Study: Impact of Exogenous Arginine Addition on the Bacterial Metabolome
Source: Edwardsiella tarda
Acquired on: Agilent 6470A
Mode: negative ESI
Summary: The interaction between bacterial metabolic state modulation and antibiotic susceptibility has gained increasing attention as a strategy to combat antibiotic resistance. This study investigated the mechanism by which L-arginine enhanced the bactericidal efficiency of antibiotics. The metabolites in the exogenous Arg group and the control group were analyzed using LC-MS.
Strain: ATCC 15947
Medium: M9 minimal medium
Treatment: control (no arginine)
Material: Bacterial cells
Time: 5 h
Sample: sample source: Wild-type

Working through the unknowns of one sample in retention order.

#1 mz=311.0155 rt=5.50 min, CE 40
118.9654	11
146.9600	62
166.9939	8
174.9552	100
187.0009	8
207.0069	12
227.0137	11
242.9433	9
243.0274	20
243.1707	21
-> Ion formula probably C9H6F7O4-. Another ion of the same compound would help confirm this. Some main peaks are unassigned, so the spectrum may be mixed. The spectrum may be mixed.

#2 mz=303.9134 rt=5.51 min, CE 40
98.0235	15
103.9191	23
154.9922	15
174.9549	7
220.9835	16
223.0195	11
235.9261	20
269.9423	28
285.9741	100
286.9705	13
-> Reads as inorganic or metal-containing ion. Estimated probability 0.80.

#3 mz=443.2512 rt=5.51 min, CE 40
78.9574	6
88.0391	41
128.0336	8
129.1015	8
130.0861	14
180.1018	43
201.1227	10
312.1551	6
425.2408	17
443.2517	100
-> Ion C20H35N4O7-, likely [M+HCOO]- of C19H34N4O5; structure open. Another ion of the same compound would help confirm this. Estimated probability 0.89.
Annotated peaks: 88.0391 = C3H6NO2- | 129.1015 = C6H13N2O- | 130.0861 = C6H12NO2- | 180.1018 = C10H14NO2- | 201.1227 = C9H17N2O3- | 312.1551 = C14H22N3O5- (loss of C6H13NO2) | 425.2408 = C20H33N4O6- (loss of H2O) | 443.2517 = precursor

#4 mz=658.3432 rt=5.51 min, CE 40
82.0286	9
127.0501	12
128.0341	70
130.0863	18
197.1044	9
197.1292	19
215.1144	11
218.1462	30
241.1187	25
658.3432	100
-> No confident match or formula.

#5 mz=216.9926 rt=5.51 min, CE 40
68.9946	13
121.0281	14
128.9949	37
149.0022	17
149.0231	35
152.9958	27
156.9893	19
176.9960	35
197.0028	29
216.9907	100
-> Ion formula probably C6H2F5O3-. Another ion of the same compound would help confirm this. Estimated probability 0.62. The spectrum may be mixed.
Annotated peaks: 68.9946 = CF3- (loss of C5H2F2O3) | 152.9958 = C5HF4O- (loss of CHFO2) | 216.9907 = precursor

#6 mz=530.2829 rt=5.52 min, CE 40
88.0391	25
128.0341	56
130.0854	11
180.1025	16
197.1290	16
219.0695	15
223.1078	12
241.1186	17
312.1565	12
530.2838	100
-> Ion C23H40N5O9-, likely [M-H]- of C23H41N5O9; structure open. Estimated probability 0.87.
Annotated peaks: 88.0391 = C3H6NO2- | 128.0341 = C5H6NO3- | 180.1025 = C10H14NO2- | 197.1290 = C10H17N2O2- | 219.0695 = C15H9NO-• | 223.1078 = C11H15N2O3- | 241.1186 = C11H17N2O4- | 530.2838 = precursor

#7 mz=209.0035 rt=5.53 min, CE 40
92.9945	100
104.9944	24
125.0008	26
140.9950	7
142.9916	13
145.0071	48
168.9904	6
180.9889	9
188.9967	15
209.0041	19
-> Ion formula probably C5H3F6O2-. Estimated probability 0.52.
Annotated peaks: 92.9945 = C3F3- (loss of C2H3F3O2) | 104.9944 = C4F3- (loss of CH3F3O2) | 125.0008 = C4HF4- (loss of CH2F2O2) | 142.9916 = C4F5- (loss of CH3FO2) | 145.0071 = C4H2F5- (loss of CHFO2) | 188.9967 = C5H2F5O2- (loss of HF) | 209.0041 = precursor

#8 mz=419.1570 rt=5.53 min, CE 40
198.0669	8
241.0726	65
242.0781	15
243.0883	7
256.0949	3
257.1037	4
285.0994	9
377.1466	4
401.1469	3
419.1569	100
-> Ion C19H23N4O7-, likely [M-H]- of C19H24N4O7; structure open. Class: Pteridines and derivatives. Estimated probability 0.72.
Annotated peaks: 198.0669 = C11H8N3O- | 243.0883 = C12H11N4O2- (loss of C7H12O5) | 257.1037 = C13H13N4O2- (loss of C6H10O5) | 377.1466 = C17H21N4O6- (loss of C2H2O) | 401.1469 = C19H21N4O6- (loss of H2O) | 419.1569 = precursor
Candidates for C19H24N4O7 [M-H]-, with the chance of each: CC(=O)N1c2cc(C)c(C)cc2N(CC(O)C(O)C(O)CO)c2[nH]c(=O)[nH]c(=O)c21 (in silico) (11%) | Cc1cc2nc3c(=O)n(C(C)O)c(=O)nc-3n(CC(O)C(O)C(O)CO)c2cc1C (3%) | not listed (86%)

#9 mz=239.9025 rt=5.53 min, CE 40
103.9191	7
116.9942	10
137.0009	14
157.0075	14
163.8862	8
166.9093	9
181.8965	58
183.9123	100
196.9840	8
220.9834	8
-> Likely iron adduct ion: FeC3H4O7S-. Estimated probability 0.58.

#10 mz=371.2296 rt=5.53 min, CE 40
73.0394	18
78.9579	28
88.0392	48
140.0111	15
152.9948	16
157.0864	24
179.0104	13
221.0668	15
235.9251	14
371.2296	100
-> Ion C17H31N4O5-, likely [M-H]- of C17H32N4O5; structure open. Class: Polypeptides. This scan alone may not settle the call. Estimated probability 0.92. The spectrum may be mixed.
Annotated peaks: 73.0394 = C2H5N2O- | 88.0392 = C3H6NO2- | 140.0111 = C6H4O4-• | 157.0864 = C8H13O3- | 371.2296 = precursor
Candidates for C17H32N4O5 [M-H]-, with the chance of each: CC(C)C(N)C(=O)NCC(=O)NC(C(=O)NC(C(=O)O)C(C)C)C(C)C (in silico) (10%) | not listed (90%)

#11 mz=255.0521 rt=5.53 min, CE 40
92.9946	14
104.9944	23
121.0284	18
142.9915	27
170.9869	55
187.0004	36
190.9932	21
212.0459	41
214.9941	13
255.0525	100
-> Ion formula C12H7N4O3-; adduct and structure open. Some main peaks are unassigned, so the spectrum may be mixed. The spectrum may be mixed.

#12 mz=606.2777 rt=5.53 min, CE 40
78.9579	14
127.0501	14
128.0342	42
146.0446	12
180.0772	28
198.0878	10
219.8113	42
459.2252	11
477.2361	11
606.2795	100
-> Losses from the precursor: C5H7NO3 to 477.2361.

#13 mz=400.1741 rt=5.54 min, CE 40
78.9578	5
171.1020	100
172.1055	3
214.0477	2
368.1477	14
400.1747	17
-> Ion C15H31NO9P-, likely [M-H]- of C15H32NO9P; structure open. Class: Glycerophospholipids. Estimated probability 0.88.
Annotated peaks: 78.9578 = O3P- | 171.1020 = C9H15O3- | 368.1477 = C14H27NO8P- (loss of CH4O) | 400.1747 = precursor

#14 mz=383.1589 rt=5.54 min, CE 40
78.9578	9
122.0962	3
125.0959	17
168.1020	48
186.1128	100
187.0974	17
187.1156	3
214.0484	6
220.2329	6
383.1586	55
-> Ion C14H28N2O8P-, likely [M-H]- of C14H29N2O8P; structure open. Class: Glycerophospholipids. Estimated probability 0.78.
Annotated peaks: 78.9578 = O3P- | 125.0959 = C8H13O- | 168.1020 = C9H14NO2- | 186.1128 = C9H16NO3- (loss of C5H12NO5P) | 187.0974 = C9H15O4- (loss of C5H13N2O4P) | 214.0484 = C5H13NO6P- (loss of C9H15NO2) | 383.1586 = precursor

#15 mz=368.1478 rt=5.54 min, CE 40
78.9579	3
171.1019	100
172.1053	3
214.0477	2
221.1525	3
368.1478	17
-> Ion C14H27NO8P-, likely [M-H]- of C14H28NO8P; structure open. Class: Glycerophospholipids. Estimated probability 0.96.
Annotated peaks: 171.1019 = C9H15O3- (loss of C5H12NO5P) | 368.1478 = precursor

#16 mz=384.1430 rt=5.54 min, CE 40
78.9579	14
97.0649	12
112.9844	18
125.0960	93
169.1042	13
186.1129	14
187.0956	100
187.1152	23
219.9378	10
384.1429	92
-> A weak lead: LPE 9:1;O2, C14H28NO9P, [M-H]-. Estimated probability 0.78.
Annotated peaks: 78.9579 = O3P- | 97.0649 = C6H9O- | 125.0960 = C8H13O- | 186.1129 = C9H16NO3- (loss of C5H11O6P) | 187.0956 = C9H15O4- (loss of C5H12NO5P) | 384.1429 = precursor

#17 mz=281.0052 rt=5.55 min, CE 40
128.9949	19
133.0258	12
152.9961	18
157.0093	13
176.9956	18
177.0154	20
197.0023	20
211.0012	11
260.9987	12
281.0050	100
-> Ion formula probably C8H4F7O3-. Another ion of the same compound would help confirm this. Estimated probability 0.79.
Annotated peaks: 133.0258 = C6H4F3- (loss of C2F4O3) | 176.9956 = C7HF4O- (loss of CH3F3O2) | 211.0012 = C7H3F4O3- (loss of CHF3) | 260.9987 = C8H3F6O3- (loss of HF) | 281.0050 = precursor

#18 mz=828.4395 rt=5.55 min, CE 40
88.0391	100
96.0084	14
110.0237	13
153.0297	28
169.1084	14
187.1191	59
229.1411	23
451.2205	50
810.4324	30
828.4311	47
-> No annotation.

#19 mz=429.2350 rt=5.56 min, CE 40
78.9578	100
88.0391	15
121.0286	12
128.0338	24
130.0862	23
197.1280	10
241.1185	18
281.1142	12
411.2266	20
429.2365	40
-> Ion formula probably C19H33N4O7-. This scan alone may not settle the call.

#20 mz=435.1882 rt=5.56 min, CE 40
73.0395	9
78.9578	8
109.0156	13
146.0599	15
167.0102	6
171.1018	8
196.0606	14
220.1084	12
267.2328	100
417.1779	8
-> Formula candidates: C18H32N2O8P- (score 0.10, explains 97%). The spectrum may be mixed.

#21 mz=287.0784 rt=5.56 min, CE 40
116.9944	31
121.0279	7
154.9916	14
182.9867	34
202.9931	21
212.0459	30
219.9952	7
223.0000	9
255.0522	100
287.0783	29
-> Ion formula probably C13H11N4O4-. Estimated probability 0.56. The spectrum may be mixed.
Annotated peaks: 116.9944 = C2HN2O4- (loss of C11H10N2) | 212.0459 = C11H6N3O2- (loss of C2H5NO2) | 255.0522 = C12H7N4O3- (loss of CH4O) | 287.0783 = precursor

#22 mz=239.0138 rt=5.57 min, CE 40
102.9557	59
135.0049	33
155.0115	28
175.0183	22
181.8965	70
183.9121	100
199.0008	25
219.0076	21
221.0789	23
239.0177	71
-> Unknown. The spectrum may be mixed.

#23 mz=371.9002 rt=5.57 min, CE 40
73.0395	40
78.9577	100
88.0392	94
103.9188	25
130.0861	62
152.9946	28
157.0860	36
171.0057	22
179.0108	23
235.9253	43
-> Unassigned. The spectrum may be mixed.

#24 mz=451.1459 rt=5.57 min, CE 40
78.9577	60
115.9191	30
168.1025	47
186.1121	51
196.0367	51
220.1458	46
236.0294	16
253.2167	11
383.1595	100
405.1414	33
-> Ion formula probably C19H23N4O9-. Another ion of the same compound would help confirm this. Estimated probability 0.56.
Annotated peaks: 168.1025 = C9H14NO2- | 186.1121 = C9H16NO3- | 236.0294 = C9H6N3O5- | 405.1414 = C18H21N4O7- (loss of CH2O2)

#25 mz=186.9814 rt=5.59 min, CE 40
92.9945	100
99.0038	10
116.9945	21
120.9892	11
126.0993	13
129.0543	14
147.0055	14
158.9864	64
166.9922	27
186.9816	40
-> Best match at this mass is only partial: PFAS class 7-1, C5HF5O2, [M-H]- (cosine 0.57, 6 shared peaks). Losses from the precursor: CO to 158.9864. The spectrum may be mixed.

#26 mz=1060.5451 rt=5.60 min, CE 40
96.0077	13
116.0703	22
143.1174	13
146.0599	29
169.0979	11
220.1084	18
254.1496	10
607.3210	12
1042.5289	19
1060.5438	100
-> Losses from the precursor: H2O to 1042.5289.

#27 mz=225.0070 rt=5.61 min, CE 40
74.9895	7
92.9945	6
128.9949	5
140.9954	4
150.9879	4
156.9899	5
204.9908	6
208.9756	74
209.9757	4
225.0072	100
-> Formula candidates: C6H9O7S- (score 0.22, explains 38%).

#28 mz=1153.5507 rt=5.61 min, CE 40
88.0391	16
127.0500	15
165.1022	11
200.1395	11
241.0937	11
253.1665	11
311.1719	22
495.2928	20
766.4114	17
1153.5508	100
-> No annotation.

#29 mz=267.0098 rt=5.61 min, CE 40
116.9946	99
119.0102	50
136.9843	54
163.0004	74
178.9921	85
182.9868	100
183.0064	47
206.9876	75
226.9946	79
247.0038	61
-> Ion formula probably C7H5F6O4-. Estimated probability 0.67. The spectrum may be mixed.
Annotated peaks: 116.9946 = C5F3- (loss of C2H5F3O4) | 119.0102 = C5H2F3- (loss of C2H3F3O4) | 136.9843 = C4F3O2- (loss of C3H5F3O2) | 206.9876 = C5HF6O2- (loss of C2H4O2) | 247.0038 = C7H4F5O4- (loss of HF)

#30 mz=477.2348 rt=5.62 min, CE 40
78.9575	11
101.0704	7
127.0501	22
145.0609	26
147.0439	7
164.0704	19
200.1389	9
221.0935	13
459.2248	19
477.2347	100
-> Ion C23H33N4O7-, likely [M-H]- of C23H34N4O7; structure open. This scan alone may not settle the call. Estimated probability 0.74.
Annotated peaks: 101.0704 = C4H9N2O- | 127.0501 = C5H7N2O2- | 145.0609 = C5H9N2O3- | 147.0439 = C9H7O2- | 164.0704 = C9H10NO2- | 200.1389 = C9H18N3O2- | 221.0935 = C11H13N2O3- | 459.2248 = C23H31N4O6- (loss of H2O) | 477.2347 = precursor
Candidates for C23H34N4O7 [M-H]-, with the chance of each: Asp-Phe-Val-Val, CC(C)C(NC(=O)C(NC(=O)C(Cc1ccccc1)NC(=O)C(N)CC(=O)O)C(C)C)C(=O)O (12%) | not listed (88%)

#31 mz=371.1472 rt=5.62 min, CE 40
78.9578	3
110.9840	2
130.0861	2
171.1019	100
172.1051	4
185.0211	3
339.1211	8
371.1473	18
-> Ion formula probably C14H28O9P-. Estimated probability 0.62.
Annotated peaks: 171.1019 = C9H15O3- | 339.1211 = C13H24O8P- (loss of CH4O) | 371.1473 = precursor

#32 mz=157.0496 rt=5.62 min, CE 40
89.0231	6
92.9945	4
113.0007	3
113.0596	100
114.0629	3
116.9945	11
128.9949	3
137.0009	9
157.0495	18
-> Ion C7H9O4-, likely [M-H]- of C7H10O4; structure open. Estimated probability 0.88.
Annotated peaks: 89.0231 = C3H5O3- (loss of C4H4O) | 113.0596 = C6H9O2- (loss of CO2) | 157.0495 = precursor

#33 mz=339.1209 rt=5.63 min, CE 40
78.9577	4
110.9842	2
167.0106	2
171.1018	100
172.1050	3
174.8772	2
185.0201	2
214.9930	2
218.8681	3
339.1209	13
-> Ion formula probably C13H24O8P-. Estimated probability 0.71.
Annotated peaks: 78.9577 = O3P- | 171.1018 = C9H15O3- (loss of C4H9O5P) | 339.1209 = precursor

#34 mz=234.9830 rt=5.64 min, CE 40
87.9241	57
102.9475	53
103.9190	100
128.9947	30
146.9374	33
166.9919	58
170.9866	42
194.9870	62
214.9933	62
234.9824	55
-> Unassigned. The spectrum may be mixed.
